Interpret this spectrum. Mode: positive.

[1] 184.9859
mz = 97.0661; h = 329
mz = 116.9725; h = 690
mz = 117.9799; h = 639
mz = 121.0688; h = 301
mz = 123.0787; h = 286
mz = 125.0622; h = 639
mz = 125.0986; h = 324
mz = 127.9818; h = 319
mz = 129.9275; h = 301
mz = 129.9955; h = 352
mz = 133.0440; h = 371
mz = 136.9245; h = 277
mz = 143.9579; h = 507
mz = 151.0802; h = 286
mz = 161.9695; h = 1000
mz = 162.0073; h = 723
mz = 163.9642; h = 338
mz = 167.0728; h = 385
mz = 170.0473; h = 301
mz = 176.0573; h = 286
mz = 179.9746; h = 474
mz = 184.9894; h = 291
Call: Not annotated. Elutes at 47 s.

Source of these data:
Species: Homo sapiens
Mass spectrometer: maXis (Bruker Daltonics maXis series)
Preparation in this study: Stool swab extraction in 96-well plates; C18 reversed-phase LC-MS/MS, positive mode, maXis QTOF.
Material: human stool
Study: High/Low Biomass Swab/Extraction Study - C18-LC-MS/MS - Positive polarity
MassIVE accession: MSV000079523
